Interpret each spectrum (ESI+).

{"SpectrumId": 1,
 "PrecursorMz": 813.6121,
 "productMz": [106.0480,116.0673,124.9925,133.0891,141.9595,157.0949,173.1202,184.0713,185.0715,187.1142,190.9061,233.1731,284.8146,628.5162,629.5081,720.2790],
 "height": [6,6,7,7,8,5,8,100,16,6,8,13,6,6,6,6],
 "label": ["","","","","","","","C9H12O4+•","","","","C12H25O4+","","","",""]}
ID: Best ion formula, uncertain: C45H86N2O8P+. RT 9.9 min.

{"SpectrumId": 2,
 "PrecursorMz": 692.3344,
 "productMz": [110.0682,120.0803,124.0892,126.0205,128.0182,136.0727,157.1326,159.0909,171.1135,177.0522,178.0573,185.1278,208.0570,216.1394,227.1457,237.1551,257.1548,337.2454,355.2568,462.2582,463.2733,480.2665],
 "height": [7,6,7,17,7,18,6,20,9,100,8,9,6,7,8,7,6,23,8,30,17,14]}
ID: Fragments with one fitting formula: 159.0909 C10H11N2+, 120.0803 C8H10N+. No confident formula. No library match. RT 5.4 min.

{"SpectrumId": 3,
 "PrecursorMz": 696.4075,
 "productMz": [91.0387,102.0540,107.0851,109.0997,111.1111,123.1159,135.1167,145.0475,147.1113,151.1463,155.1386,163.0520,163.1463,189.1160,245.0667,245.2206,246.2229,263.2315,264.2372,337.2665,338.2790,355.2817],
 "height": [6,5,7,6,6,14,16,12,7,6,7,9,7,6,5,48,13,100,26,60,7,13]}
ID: Fragments with one fitting formula: 147.1113 C6H15N2O2+, 135.1167 C10H15+, 107.0851 C8H11+, 102.0540 C4H8NO2+, 91.0387 C3H7O3+. No confident formula. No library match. RT 6.2 min.

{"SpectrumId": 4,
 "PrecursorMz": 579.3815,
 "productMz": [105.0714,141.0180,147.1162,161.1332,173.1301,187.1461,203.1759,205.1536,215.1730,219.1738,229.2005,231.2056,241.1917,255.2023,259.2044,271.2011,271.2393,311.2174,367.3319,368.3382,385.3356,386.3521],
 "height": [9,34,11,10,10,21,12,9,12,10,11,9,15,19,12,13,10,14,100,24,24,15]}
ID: Fragments with one fitting formula: 161.1332 C12H17+, 147.1162 C11H15+. No confident formula. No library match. RT 6.9 min.

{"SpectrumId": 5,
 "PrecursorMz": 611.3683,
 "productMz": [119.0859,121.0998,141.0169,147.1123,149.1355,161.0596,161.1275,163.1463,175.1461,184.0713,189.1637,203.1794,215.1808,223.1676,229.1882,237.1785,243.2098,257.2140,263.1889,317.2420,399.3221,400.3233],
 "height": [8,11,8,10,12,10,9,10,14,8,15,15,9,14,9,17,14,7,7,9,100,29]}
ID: Fragments with one fitting formula: 119.0859 C9H11+. No confident formula. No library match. RT 6.2 min.

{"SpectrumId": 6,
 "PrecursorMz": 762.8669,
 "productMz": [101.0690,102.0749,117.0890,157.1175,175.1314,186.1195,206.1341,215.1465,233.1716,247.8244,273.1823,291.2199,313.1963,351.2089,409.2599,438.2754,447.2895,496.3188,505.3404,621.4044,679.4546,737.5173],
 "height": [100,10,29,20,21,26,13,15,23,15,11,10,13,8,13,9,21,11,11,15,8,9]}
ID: No confident formula. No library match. RT 11.8 min.

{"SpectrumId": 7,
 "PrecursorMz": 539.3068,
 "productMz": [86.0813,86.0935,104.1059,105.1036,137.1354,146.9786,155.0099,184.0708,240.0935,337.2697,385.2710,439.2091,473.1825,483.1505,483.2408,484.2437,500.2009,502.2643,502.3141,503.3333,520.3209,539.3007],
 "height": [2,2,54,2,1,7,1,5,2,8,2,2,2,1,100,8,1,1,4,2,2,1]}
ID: Best ion formula, uncertain: C24H48N2O9P+. This ion alone may not settle the call. Some main peaks are unassigned, so the spectrum may be mixed. RT 6.5 min.

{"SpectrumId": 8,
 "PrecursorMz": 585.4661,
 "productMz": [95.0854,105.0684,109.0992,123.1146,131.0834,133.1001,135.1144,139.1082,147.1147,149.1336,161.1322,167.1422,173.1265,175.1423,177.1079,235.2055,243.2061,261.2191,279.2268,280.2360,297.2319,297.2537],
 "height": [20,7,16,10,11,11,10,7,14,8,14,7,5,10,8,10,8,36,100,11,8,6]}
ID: Fragments with one fitting formula: 161.1322 C12H17+, 95.0854 C7H11+. No confident formula. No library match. RT 7.6 min.

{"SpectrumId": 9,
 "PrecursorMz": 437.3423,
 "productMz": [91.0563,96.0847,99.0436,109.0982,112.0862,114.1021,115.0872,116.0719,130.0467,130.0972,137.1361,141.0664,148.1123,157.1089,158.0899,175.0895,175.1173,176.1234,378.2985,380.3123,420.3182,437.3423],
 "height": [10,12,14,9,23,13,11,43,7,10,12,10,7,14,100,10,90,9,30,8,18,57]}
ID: Fragments with one fitting formula: 148.1123 C10H14N+, 115.0872 C5H11N2O+. No confident formula. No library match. RT 7.1 min.

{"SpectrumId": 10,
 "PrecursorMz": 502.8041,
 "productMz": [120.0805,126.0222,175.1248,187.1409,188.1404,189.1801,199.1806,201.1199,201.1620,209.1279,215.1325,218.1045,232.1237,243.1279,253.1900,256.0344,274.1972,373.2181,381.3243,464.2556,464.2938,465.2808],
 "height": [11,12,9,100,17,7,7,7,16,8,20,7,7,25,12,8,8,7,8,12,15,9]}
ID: Fragments with one fitting formula: 120.0805 C8H10N+. No confident formula. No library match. RT 5.6 min.

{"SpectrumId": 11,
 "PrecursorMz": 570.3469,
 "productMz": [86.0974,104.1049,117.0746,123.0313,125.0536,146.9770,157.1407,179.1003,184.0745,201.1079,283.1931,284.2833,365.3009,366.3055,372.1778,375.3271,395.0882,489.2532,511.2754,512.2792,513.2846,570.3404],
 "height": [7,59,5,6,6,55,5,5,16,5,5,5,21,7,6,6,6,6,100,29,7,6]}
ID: Mass differences fit C3H9N to 511.2754. Fragments with one fitting formula: 86.0974 C5H12N+. No confident formula. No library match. RT 7.0 min.

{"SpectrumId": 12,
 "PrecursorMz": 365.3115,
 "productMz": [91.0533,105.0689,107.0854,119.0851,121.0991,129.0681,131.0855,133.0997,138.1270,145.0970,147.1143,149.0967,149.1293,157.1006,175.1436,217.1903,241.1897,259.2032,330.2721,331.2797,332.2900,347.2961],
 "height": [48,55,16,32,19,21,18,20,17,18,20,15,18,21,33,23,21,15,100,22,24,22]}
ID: Fragments with one fitting formula: 157.1006 C12H13+, 149.0967 C10H13O+, 138.1270 C9H16N+, 131.0855 C10H11+, 119.0851 C9H11+, 107.0854 C8H11+. No confident formula. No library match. RT 5.7 min.

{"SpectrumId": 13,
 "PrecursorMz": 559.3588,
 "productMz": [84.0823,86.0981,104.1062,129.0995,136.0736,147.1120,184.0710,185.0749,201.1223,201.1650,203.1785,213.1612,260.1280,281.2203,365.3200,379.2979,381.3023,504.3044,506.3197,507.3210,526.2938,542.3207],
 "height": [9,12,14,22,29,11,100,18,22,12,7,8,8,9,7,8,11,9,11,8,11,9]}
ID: Fragments with one fitting formula: 147.1120 C6H15N2O2+, 104.1062 C5H14NO+. No confident formula. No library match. RT 5.6 min.

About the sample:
Source: Mus musculus
Mass spectrometer: maXis
Extract: methanol-water (7:3)
Treatment: gavage of Taurocholic acid
Material: ileum
Health: healthy
Method: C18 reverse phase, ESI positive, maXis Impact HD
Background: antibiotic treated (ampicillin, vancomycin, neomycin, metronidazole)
Title: Antibiotic Mice All Tissue
Tags: Antibiotics, Bile Acids, Mice tissue
MassIVE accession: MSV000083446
